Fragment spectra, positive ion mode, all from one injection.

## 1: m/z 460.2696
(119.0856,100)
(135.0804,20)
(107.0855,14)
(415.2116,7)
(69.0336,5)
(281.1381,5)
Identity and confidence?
Tentative composition C26H38NO6+. This scan alone may not settle the call. Retention time: 6.6 min.
Fragment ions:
- 415.2116 C24H31O6+
- 281.1381 C15H21O5+
- 135.0804 C9H11O+
- 119.0856 C9H11+
- 107.0855 C8H11+
- 69.0336 C4H5O+

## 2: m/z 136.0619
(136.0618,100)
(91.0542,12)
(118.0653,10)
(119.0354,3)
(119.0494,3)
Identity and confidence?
Ion formula C5H6N5+; adduct and structure open. Retention time: 6.6 min.

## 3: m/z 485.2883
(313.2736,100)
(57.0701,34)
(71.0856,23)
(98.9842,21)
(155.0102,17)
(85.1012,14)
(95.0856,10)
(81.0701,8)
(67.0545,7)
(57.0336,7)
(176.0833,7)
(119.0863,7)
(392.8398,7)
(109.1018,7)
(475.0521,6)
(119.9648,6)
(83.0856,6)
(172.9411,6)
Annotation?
A weak lead: LPG 16:0, C22H45O9P, [M+H]+. Retention time: 6.6 min.
Fragment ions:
- 313.2736 C19H37O3+
- 155.0102 C3H8O5P+
- 119.0863 C9H11+
- 109.1018 C8H13+
- 98.9842 H4O4P+
- 95.0856 C7H11+
- 85.1012 C6H13+
- 83.0856 C6H11+
- 81.0701 C6H9+
- 71.0856 C5H11+
- 67.0545 C5H7+
- 57.0701 C4H9+
- 57.0336 C3H5O+

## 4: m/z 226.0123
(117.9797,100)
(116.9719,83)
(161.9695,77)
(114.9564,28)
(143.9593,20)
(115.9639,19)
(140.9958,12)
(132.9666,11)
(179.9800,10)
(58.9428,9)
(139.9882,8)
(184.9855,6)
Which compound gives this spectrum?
Likely inorganic or metal-containing ion. Retention time: 6.6 min.

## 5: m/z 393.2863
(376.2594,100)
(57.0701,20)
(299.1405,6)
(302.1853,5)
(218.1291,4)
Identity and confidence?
[M+NH4]+ of C21H33N3O3; best candidate, uncertain: CC(C)(C)C(=O)Nc1cc(NC(=O)C(C)(C)C)cc(NC(=O)C(C)(C)C)c1. Likely class: Benzene and substituted derivatives. Retention time: 6.6 min.
Ranked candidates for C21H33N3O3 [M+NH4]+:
- 58% CC(C)(C)C(=O)Nc1cc(NC(=O)C(C)(C)C)cc(NC(=O)C(C)(C)C)c1
- 42% not listed
Fragment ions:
- 376.2594 C21H34N3O3+
- 218.1291 C12H16N3O+
- 57.0701 C4H9+

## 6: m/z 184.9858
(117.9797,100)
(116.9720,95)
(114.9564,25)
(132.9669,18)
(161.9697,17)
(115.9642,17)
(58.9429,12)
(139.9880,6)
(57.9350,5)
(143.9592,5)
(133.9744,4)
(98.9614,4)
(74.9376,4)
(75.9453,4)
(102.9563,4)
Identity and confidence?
Likely inorganic or metal-containing ion. Retention time: 6.7 min.

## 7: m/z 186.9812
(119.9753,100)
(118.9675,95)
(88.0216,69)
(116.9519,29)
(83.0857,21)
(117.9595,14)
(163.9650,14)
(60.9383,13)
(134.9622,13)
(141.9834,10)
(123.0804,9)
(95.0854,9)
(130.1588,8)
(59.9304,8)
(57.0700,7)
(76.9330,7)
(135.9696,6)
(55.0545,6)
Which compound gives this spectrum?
Likely inorganic or metal-containing ion. Retention time: 6.7 min.

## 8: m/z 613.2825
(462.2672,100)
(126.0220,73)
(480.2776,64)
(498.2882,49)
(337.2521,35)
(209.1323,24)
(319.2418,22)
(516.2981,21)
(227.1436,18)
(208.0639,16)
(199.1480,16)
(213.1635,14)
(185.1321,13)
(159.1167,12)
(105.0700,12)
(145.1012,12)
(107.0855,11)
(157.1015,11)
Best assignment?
Ion formula C26H49N2O10S2+; adduct and structure open. Likely class: Steroids and steroid derivatives. Retention time: 6.7 min.
Fragment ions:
- 516.2981 C26H46NO7S+
- 227.1436 C16H19O+
- 213.1635 C16H21+
- 208.0639 C7H14NO4S+
- 199.1480 C15H19+
- 185.1321 C14H17+
- 159.1167 C12H15+
- 157.1015 C12H13+
- 145.1012 C11H13+
- 126.0220 C2H8NO3S+
- 107.0855 C8H11+
- 105.0700 C8H9+

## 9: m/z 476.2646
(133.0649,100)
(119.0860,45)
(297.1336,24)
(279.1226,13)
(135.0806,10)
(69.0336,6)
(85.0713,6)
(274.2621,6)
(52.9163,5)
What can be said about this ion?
Tentative composition C26H38NO7+. This scan alone may not settle the call. Retention time: 6.7 min.
Fragment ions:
- 297.1336 C15H21O6+
- 279.1226 C15H19O5+
- 135.0806 C9H11O+
- 133.0649 C9H9O+
- 119.0860 C9H11+
- 69.0336 C4H5O+

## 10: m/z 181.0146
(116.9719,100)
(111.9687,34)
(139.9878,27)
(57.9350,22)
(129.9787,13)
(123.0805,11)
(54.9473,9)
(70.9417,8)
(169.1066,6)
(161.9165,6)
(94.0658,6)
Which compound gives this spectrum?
Likely inorganic or metal-containing ion. Retention time: 6.7 min.

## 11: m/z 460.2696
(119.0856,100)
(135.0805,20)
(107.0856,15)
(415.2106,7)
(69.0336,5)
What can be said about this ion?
Tentative composition C26H38NO6+. This scan alone may not settle the call. Retention time: 6.7 min.
Fragment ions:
- 415.2106 C24H31O6+
- 135.0805 C9H11O+
- 119.0856 C9H11+
- 107.0856 C8H11+
- 69.0336 C4H5O+

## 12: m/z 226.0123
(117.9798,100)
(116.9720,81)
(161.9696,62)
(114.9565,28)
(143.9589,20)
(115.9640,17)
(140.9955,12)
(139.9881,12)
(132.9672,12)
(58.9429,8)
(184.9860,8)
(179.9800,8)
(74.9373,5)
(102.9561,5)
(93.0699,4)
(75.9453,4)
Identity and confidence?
Likely inorganic or metal-containing ion. Retention time: 6.7 min.

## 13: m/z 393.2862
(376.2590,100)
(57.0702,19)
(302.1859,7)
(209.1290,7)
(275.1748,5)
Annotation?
[M+NH4]+ of C21H33N3O3; best candidate, uncertain: CC(C)(C)C(=O)Nc1cc(NC(=O)C(C)(C)C)cc(NC(=O)C(C)(C)C)c1. Likely class: Benzene and substituted derivatives. Retention time: 6.7 min.
Ranked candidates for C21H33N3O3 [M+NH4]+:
- 60% CC(C)(C)C(=O)Nc1cc(NC(=O)C(C)(C)C)cc(NC(=O)C(C)(C)C)c1
- 40% not listed
Fragment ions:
- 376.2590 C21H34N3O3+
- 275.1748 C16H23N2O2+
- 209.1290 C11H17N2O2+
- 57.0702 C4H9+

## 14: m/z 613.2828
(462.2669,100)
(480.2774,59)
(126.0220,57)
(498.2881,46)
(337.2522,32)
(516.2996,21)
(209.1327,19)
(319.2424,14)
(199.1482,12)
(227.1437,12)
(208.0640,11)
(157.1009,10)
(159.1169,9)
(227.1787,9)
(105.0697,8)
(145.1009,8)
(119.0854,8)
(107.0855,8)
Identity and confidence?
Ion formula C26H49N2O10S2+; adduct and structure open. Retention time: 6.7 min.

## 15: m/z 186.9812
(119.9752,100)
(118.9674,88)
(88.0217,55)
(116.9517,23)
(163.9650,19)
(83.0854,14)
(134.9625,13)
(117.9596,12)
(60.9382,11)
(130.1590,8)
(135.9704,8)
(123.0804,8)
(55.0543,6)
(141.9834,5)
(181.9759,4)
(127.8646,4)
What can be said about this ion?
Likely inorganic or metal-containing ion. Retention time: 6.7 min.

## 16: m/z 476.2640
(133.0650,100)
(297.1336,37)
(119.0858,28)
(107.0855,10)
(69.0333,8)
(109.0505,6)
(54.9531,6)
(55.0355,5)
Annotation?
Tentative composition C26H38NO7+. This scan alone may not settle the call. Retention time: 6.7 min.
Fragment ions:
- 297.1336 C15H21O6+
- 133.0650 C9H9O+
- 119.0858 C9H11+
- 109.0505 C3H9O4+
- 107.0855 C8H11+
- 69.0333 C4H5O+

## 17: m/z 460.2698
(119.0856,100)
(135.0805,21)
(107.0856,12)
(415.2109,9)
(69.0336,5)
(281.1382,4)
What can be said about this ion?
Tentative composition C26H38NO6+. This scan alone may not settle the call. Retention time: 6.7 min.
Fragment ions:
- 415.2109 C24H31O6+
- 281.1382 C15H21O5+
- 135.0805 C9H11O+
- 119.0856 C9H11+
- 107.0856 C8H11+
- 69.0336 C4H5O+

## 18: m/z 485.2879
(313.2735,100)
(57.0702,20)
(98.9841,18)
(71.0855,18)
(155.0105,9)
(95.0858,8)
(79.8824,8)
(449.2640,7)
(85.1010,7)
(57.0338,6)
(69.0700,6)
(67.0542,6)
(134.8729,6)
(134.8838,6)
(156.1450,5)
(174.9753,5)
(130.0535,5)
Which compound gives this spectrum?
A weak lead: LPG 16:0, C22H45O9P, [M+H]+. Retention time: 6.7 min.
Fragment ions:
- 313.2735 C19H37O3+
- 155.0105 C3H8O5P+
- 98.9841 H4O4P+
- 95.0858 C7H11+
- 85.1010 C6H13+
- 71.0855 C5H11+
- 69.0700 C5H9+
- 67.0542 C5H7+
- 57.0702 C4H9+
- 57.0338 C3H5O+

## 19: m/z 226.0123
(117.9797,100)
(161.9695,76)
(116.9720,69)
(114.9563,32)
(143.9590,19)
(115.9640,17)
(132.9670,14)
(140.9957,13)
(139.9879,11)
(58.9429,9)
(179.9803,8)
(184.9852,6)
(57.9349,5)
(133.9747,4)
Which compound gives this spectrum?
Likely inorganic or metal-containing ion. Retention time: 6.8 min.

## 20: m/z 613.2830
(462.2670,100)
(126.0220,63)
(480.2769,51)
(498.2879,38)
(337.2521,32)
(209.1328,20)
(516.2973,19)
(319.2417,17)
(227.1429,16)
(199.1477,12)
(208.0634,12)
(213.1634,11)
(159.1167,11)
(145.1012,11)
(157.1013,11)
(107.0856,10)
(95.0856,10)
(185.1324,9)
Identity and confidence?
Ion formula C26H49N2O10S2+; adduct and structure open. Likely class: Steroids and steroid derivatives. Retention time: 6.8 min.
Fragment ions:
- 516.2973 C26H46NO7S+
- 227.1429 C16H19O+
- 213.1634 C16H21+
- 208.0634 C7H14NO4S+
- 199.1477 C15H19+
- 185.1324 C14H17+
- 159.1167 C12H15+
- 157.1013 C12H13+
- 145.1012 C11H13+
- 126.0220 C2H8NO3S+
- 107.0856 C8H11+
- 95.0856 C7H11+

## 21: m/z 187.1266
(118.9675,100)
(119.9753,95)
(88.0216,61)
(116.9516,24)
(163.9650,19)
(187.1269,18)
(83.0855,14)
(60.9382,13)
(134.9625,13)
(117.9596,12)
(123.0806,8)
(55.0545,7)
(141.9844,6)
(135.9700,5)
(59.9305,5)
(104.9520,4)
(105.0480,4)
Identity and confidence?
Tentative composition C9H19N2S+. The call may need more than this one scan. Much of the strong signal is not assigned to this ion. Retention time: 6.8 min.

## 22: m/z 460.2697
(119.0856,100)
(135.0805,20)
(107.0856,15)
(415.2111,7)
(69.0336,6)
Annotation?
Tentative composition C26H38NO6+. This scan alone may not settle the call. Retention time: 6.8 min.
Fragment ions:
- 415.2111 C24H31O6+
- 135.0805 C9H11O+
- 119.0856 C9H11+
- 107.0856 C8H11+
- 69.0336 C4H5O+

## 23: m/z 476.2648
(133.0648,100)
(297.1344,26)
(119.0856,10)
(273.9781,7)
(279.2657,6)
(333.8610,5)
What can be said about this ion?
Tentative composition C26H38NO7+. Retention time: 6.8 min.
Fragment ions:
- 297.1344 C15H21O6+
- 133.0648 C9H9O+
- 119.0856 C9H11+

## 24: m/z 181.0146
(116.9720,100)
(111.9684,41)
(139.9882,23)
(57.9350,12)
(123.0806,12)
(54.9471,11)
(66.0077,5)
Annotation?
Likely inorganic or metal-containing ion. Retention time: 6.8 min.

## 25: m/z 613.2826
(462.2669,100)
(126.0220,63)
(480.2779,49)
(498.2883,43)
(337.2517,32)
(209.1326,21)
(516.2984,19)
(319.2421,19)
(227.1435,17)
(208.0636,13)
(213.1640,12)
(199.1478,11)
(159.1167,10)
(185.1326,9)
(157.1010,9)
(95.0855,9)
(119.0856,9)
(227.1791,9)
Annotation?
Ion formula C26H49N2O10S2+; adduct and structure open. Likely class: Steroids and steroid derivatives. Retention time: 6.8 min.
Fragment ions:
- 516.2984 C26H46NO7S+
- 227.1791 C17H23+
- 227.1435 C16H19O+
- 213.1640 C16H21+
- 208.0636 C7H14NO4S+
- 199.1478 C15H19+
- 185.1326 C14H17+
- 159.1167 C12H15+
- 157.1010 C12H13+
- 126.0220 C2H8NO3S+
- 119.0856 C9H11+
- 95.0855 C7H11+

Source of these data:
MS platform: Q Exactive
Run type: blank
Project: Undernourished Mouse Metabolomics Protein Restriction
